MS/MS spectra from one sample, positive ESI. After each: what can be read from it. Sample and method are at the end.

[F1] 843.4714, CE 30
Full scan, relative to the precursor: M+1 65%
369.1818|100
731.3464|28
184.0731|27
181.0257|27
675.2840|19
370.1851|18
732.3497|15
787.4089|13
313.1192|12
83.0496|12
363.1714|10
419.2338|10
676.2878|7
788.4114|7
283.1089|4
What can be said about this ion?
Losses from the precursor: C4H8 to 787.4089. Low-mass fragments fit 83.0496 C5H7O+. RT = 17.6 min

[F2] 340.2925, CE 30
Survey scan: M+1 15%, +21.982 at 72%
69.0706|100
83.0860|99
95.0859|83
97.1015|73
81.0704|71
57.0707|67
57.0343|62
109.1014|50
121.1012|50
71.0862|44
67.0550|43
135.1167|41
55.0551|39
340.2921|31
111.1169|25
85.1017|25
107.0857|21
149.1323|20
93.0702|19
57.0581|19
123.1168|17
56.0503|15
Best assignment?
Low-mass fragments fit 135.1167 C10H15+, 121.1012 C9H13+, 111.1169 C8H15+, 109.1014 C8H13+, 107.0857 C8H11+, 97.1015 C7H13+, 95.0859 C7H11+, 93.0702 C7H9+, 85.1017 C6H13+, 83.0860 C6H11+, 81.0704 C6H9+, 71.0862 C5H11+, 69.0706 C5H9+, 67.0550 C5H7+. RT = 17.6 min

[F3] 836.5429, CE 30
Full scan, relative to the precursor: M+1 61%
184.0731|100 C5H15NO4P+
95.0859|18 C7H11+
71.0862|16 C5H11+
81.0704|15 C6H9+
185.0765|12
91.0546|12 C7H7+
67.0550|12 C5H7+
85.1017|11 C6H13+
93.0703|11 C7H9+
131.0854|10 C10H11+
79.0548|10 C6H7+
109.1014|10 C8H13+
651.5342|10
97.1015|8 C7H13+
119.0856|8 C9H11+
86.0969|8 C5H12N+
83.0860|7 C6H11+
105.0701|7 C8H9+
341.3043|7
117.0699|6 C9H9+
652.5374|6
69.0706|5 C5H9+
What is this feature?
Tentative composition C46H79NO10P+. RT = 17.6 min

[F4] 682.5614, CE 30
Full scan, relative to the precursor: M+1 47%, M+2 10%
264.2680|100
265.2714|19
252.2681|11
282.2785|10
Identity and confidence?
The ion is C40H76NO7+. RT = 17.6 min

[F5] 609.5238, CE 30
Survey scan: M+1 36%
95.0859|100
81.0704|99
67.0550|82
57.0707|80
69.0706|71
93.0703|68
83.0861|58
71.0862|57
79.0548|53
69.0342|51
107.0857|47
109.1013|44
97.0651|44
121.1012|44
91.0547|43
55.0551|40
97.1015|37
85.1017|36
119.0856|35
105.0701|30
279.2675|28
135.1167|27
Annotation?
Tentative formulas, best first: C41H69O3+, score 0.84. Top candidate: [M+H]+ of C41H68O3. Under C41H69O3+: assigned ions: 135.1167 C10H15+, 121.1012 C9H13+, 119.0856 C9H11+, 109.1013 C8H13+, 107.0857 C8H11+, 105.0701 C8H9+, 97.1015 C7H13+, 97.0651 C6H9O+, 95.0859 C7H11+, 93.0703 C7H9+, 91.0547 C7H7+, 85.1017 C6H13+, 83.0861 C6H11+, 81.0704 C6H9+, 79.0548 C6H7+, 71.0862 C5H11+, 69.0706 C5H9+, 69.0342 C4H5O+, 67.0550 C5H7+, 57.0707 C4H9+, 55.0551 C4H7+. RT = 17.6 min

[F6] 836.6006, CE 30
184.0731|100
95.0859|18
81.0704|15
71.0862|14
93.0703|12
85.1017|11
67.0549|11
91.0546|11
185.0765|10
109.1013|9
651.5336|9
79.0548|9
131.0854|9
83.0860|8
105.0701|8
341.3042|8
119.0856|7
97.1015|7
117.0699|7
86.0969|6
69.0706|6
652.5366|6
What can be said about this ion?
Low-mass fragments fit 131.0854 C10H11+, 119.0856 C9H11+, 117.0699 C9H9+, 109.1013 C8H13+, 105.0701 C8H9+, 97.1015 C7H13+, 95.0859 C7H11+, 93.0703 C7H9+, 91.0546 C7H7+, 86.0969 C5H12N+, 85.1017 C6H13+, 83.0860 C6H11+, 81.0704 C6H9+, 79.0548 C6H7+, 71.0862 C5H11+, 69.0706 C5H9+, 67.0549 C5H7+. The spectrum may be mixed. RT = 17.6 min

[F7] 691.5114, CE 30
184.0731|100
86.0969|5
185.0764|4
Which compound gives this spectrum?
Tentative composition C37H73NO8P+. What was isolated is the M+1 isotope of that ion. The spectrum may be mixed. RT = 17.7 min

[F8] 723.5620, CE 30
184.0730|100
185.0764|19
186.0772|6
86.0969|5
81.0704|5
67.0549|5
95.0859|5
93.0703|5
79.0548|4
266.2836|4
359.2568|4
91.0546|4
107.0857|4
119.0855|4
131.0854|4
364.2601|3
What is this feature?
Low-mass fragments fit 86.0969 C5H12N+, 81.0704 C6H9+. The spectrum may be mixed. RT = 17.7 min

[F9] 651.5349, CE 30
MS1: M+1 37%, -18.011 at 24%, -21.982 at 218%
57.0707|100 C4H9+
95.0858|90 C7H11+
71.0862|86 C5H11+
81.0704|72 C6H9+
67.0549|69 C5H7+
91.0546|61 C7H7+
85.1016|59 C6H13+
109.1013|56 C8H13+
93.0702|54 C7H9+
79.0548|53 C6H7+
105.0701|42 C8H9+
131.0854|39 C10H11+
83.0860|37 C6H11+
69.0706|36 C5H9+
119.0855|36 C9H11+
117.0699|32 C9H9+
97.1015|30 C7H13+
107.0857|25 C8H11+
145.1009|22 C11H13+
123.1168|22
55.0551|21 C4H7+
121.1012|19 C9H13+
Which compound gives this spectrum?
Tentative composition C43H71O4+. RT = 17.7 min

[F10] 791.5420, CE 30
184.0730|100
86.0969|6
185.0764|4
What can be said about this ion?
Tentative composition C45H77NO8P+. The spectrum may be mixed. RT = 17.7 min

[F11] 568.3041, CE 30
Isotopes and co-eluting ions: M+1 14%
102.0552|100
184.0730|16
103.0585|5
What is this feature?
Low-mass fragments fit 102.0552 C4H8NO2+. Tentative formulas, best first: C29H47NO8P+, score 0.19. RT = 17.7 min

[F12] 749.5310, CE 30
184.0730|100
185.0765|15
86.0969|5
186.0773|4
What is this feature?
Tentative composition C43H75NO7P+. The spectrum may be mixed. RT = 17.7 min

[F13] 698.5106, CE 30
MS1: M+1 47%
264.2680|100
335.2572|89
81.0704|41 C6H9+
95.0859|41 C7H11+
67.0549|25 C5H7+
121.1012|24 C9H13+
311.2572|22
184.0730|22 C5H15NO4P+
109.1014|22 C8H13+
93.0703|19 C7H9+
266.2835|19
364.2601|19
336.2608|18
135.1167|15 C10H15+
83.0860|15 C6H11+
107.0857|15 C8H11+
69.0706|15 C5H9+
185.0764|12
186.0774|12 C8H12NO4+
79.0547|11 C6H7+
123.1168|11
282.2783|10
Which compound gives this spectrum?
The ion is C39H73NO7P+. Likely class: Glycerophospholipids. RT = 17.7 min

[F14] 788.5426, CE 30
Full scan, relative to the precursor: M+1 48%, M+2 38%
184.0731|100 C5H15NO4P+
603.5334|13
95.0859|12 C7H11+
185.0765|12
81.0704|10 C6H9+
83.0860|9 C6H11+
604.5375|7
109.1014|7 C8H13+
97.1015|7 C7H13+
186.0773|7
69.0706|7 C5H9+
86.0969|6 C5H12N+
121.1012|5 C9H13+
265.2521|5 C18H33O+
135.1167|5 C10H15+
111.1171|5 C8H15+
67.0549|4 C5H7+
57.0707|4
123.1168|4
Which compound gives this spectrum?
Probably PS 36:2, C42H78NO10P, as [M+H]+. RT = 17.7 min

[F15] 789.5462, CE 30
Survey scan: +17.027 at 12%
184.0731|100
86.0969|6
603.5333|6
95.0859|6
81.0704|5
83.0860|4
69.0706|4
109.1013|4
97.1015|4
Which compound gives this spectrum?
Probably PS 36:2, C42H78NO10P, as [M+H]+. What was isolated is the M+1 isotope of that ion. RT = 17.7 min

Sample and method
Source: Cricetulus griseus
Instrument: Thermo Q Exactive Orbitrap
Study design: Lipidomics of Golgi membrane from Chinese hamster ovary cells to detect short acyl chain phosphatidylcholines. The finding suggests how short phosphatidic acid and diacylglycerol could be generated for COPI vesicle fission. Only one run is present, so there is no comparison.
Run details: material: Golgi membrane from CHO cells; extract: acidified chloroform/methanol (1:2); chromatography: Reversed phase; ACQUITY BEH C8 column (2.1 × 100 mm, 1.7 µm); Golgi membrane sample
Study: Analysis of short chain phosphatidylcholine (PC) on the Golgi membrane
